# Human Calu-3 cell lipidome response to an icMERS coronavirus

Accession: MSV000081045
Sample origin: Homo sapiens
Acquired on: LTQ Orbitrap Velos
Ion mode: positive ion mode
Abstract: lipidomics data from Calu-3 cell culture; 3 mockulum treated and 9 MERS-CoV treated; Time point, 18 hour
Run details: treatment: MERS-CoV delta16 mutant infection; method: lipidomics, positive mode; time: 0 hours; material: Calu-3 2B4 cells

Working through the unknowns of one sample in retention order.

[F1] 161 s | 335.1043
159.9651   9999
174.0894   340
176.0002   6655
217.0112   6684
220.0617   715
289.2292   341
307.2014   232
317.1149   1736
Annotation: Composition C16H19N2O4S+; not identified further. A better scan would help confirm this.

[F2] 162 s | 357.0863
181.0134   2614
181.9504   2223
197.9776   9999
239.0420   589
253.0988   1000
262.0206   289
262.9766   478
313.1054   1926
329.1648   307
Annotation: Composition C16H18N2NaO4S+; not identified further. A better scan would help confirm this. Some main peaks are unassigned, so the spectrum may be mixed.

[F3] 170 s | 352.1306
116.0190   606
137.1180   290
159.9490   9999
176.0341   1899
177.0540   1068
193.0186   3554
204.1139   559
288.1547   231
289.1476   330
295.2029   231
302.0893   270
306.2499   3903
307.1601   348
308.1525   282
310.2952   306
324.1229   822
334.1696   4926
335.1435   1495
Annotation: Composition C16H22N3O4S+; not identified further. A better scan would help confirm this. Some main peaks are unassigned, so the spectrum may be mixed.

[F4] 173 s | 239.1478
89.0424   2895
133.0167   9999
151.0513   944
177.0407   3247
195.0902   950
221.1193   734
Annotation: Composition C10H23O6+; not identified further. A better scan would help confirm this. Some main peaks are unassigned, so the spectrum may be mixed.

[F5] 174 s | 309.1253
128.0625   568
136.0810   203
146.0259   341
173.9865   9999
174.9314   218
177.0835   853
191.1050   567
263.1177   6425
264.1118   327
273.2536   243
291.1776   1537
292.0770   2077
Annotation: Composition C15H21N2O3S+; not identified further. A better scan would help confirm this. Some main peaks are unassigned, so the spectrum may be mixed.

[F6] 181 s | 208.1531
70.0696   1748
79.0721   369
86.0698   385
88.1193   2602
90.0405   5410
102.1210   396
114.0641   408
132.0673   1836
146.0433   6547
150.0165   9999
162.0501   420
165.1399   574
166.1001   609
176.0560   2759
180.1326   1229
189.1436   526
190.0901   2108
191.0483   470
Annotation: Tentative composition C9H22NO4+. A better scan would help confirm this. Some main peaks are unassigned, so the spectrum may be mixed.

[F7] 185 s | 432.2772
131.0702   255
133.0855   9999 = C6H13O3+
177.1116   3022 = C8H17O4+
221.1376   461 = C10H21O5+
274.0980   217
327.2006   223
371.2264   305
415.2522   1048 = C18H39O10+
Annotation: [M+NH4]+ of C18H38O10; best candidate, uncertain: Nonaethylene glycol, OCCOCCOCCOCCOCCOCCOCCOCCOCCO. Confidence 0.59.
Possible structures for C18H38O10 [M+NH4]+ (probability): Nonaethylene glycol, OCCOCCOCCOCCOCCOCCOCCOCCOCCO 59% | none of these 41%

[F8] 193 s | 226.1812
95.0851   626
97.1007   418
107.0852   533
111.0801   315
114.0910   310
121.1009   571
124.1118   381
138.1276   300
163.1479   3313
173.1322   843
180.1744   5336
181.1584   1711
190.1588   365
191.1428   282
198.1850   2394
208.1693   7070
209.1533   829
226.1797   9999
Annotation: Small ions: 163.1479 C12H19+, 124.1118 C8H14N+, 121.1009 C9H13+, 107.0852 C8H11+, 97.1007 C7H13+, 95.0851 C7H11+. No confident formula. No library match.

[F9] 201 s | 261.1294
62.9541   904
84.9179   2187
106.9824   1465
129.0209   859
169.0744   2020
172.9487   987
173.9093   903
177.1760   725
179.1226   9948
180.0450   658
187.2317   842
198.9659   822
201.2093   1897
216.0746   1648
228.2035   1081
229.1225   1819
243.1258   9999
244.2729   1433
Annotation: Tentative composition C10H22NaO6+. Another ion of the same compound would help confirm this. Some main peaks are unassigned, so the spectrum may be mixed.

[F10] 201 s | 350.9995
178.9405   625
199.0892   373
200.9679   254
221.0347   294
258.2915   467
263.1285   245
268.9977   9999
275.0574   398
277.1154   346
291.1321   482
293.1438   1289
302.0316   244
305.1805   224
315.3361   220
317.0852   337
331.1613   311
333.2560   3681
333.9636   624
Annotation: Reads as salt cluster ion (C8H12O8Na5+). A better scan would help confirm this. Confidence 0.95.

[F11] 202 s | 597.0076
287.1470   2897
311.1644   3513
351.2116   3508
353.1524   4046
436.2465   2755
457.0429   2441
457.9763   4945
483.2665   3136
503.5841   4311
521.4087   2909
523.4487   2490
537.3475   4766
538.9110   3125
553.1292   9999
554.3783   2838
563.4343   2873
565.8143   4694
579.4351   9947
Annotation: Reads as salt cluster ion (C14H21O14Na8+). A better scan would help confirm this. Confidence 0.92.

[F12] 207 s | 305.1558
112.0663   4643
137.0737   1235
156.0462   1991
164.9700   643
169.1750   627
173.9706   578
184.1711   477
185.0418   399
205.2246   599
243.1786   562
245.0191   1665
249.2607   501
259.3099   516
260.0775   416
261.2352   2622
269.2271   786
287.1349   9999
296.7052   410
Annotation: Composition C12H26NaO7+; not identified further. Another ion of the same compound would help confirm this. Some main peaks are unassigned, so the spectrum may be mixed.

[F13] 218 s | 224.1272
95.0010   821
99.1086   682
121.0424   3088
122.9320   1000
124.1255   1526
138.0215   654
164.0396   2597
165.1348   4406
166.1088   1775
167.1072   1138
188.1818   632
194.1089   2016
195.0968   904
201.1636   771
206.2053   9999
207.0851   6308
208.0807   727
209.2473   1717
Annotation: Tentative composition C12H18NO3+. A better scan would help confirm this. Some main peaks are unassigned, so the spectrum may be mixed.

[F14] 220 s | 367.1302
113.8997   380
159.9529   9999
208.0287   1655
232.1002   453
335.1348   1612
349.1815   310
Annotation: Composition C17H23N2O5S+; not identified further. A better scan would help confirm this. Some main peaks are unassigned, so the spectrum may be mixed.

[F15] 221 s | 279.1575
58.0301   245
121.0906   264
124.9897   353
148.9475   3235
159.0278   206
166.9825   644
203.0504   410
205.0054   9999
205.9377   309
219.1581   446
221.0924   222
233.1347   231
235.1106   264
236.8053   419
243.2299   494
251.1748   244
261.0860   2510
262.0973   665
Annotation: Composition C16H23O4+; not identified further. A better scan would help confirm this. Some main peaks are unassigned, so the spectrum may be mixed.

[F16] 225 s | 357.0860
181.0349   2250
181.9840   2116
198.0149   9999 = C9H5NNaO3+
239.0521   830 = C15H11OS+
253.1259   744
313.0922   1957
329.1521   272
Annotation: Likely Penicillin G, CC1(C)SC2C(NC(=O)Cc3ccccc3)C(=O)N2C1C(=O)O or a close isomer (C16H18N2O4S, [M+Na]+). A better scan would help confirm this. Confidence 0.83.
Possible structures for C16H18N2O4S [M+Na]+ (probability): Penicillin G, CC1(C)SC2C(NC(=O)Cc3ccccc3)C(=O)N2C1C(=O)O 83% | none of these 17%

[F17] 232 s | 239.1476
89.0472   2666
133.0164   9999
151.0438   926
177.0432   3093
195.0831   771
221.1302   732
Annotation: Composition C10H23O6+; not identified further. A better scan would help confirm this. Some main peaks are unassigned, so the spectrum may be mixed.

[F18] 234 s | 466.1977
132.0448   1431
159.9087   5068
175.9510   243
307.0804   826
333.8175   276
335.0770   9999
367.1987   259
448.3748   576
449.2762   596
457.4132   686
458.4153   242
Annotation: Tentative composition C22H32N3O6S+. A better scan would help confirm this. Some main peaks are unassigned, so the spectrum may be mixed.

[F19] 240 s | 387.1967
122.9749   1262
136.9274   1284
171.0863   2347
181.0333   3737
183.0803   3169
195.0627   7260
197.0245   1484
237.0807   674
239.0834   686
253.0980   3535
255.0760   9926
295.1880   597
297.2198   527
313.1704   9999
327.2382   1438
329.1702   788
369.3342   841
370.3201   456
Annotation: Tentative composition C17H32NaO8+. A better scan would help confirm this. Some main peaks are unassigned, so the spectrum may be mixed.

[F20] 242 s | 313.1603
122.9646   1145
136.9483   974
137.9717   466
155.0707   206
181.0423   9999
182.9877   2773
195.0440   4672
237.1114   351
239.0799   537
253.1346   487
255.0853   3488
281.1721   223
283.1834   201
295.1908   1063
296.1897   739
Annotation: Tentative composition C14H26NaO6+. A better scan would help confirm this. Some main peaks are unassigned, so the spectrum may be mixed.

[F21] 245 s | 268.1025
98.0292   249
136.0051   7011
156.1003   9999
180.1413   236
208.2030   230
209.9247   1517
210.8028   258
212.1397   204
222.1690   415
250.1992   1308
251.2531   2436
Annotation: Composition C10H14N5O4+; not identified further. A better scan would help confirm this. Some main peaks are unassigned, so the spectrum may be mixed.

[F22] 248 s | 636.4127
99.0799   1704 = C6H11O+
133.0856   9999 = C6H13O3+
143.1061   1916 = C8H15O2+
176.0666   396
177.1120   2101 = C8H17O4+
187.1318   1348 = C10H19O3+
189.8843   372
204.0832   359
239.2310   373
368.8084   399
392.9128   496
Annotation: Tentative composition C28H62NO14+. Confidence 0.64.
Possible structures for C28H58O14 [M+NH4]+ (probability): OCCOCCOCCOCCOCCOCCOCCCCOCCOCCOCCOCCOCCOCCO (in silico) 8% | OCCOCCOCCOCCOCCOCCCCOCCOCCOCCOCCOCCOCCOCCO (in silico) 3% | none of these 89%

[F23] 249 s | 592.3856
99.0801   1468 = C6H11O+
119.9853   345
133.0856   9999 = C6H13O3+
143.1061   1540 = C8H15O2+
177.1119   2262 = C8H17O4+
187.1324   1626 = C10H19O3+
204.2096   366
231.1593   393
418.3229   356
490.2066   361
546.0714   312
Annotation: Tentative composition C26H58NO13+. Confidence 0.62.
Possible structures for C26H54O13 [M+NH4]+ (probability): OCCOCCOCCOCCOCCOCCCCOCCOCCOCCOCCOCCOCCO 12% | none of these 88%

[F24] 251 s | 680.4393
99.0799   1726 = C6H11O+
118.8818   593
131.0698   648 = C6H11O3+
133.0855   9999 = C6H13O3+
143.1064   1520 = C8H15O2+
177.1114   2553 = C8H17O4+
187.1330   1166 = C10H19O3+
199.2285   536
209.9654   384
225.1499   482
267.1549   434
363.0096   584
378.3455   484
428.7749   477
431.2671   604
Annotation: Tentative composition C30H66NO15+. Confidence 0.65.
Possible structures for C30H62O15 [M+NH4]+ (probability): OCCOCCOCCOCCOCCOCCOCCCCOCCOCCOCCOCCOCCOCCOCCO 30% | none of these 70%

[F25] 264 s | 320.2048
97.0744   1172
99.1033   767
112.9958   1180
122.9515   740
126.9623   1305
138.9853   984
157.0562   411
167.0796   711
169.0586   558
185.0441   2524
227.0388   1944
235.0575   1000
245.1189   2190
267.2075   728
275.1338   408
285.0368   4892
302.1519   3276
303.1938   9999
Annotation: Tentative composition C15H30NO6+. A better scan would help confirm this. Some main peaks are unassigned, so the spectrum may be mixed.
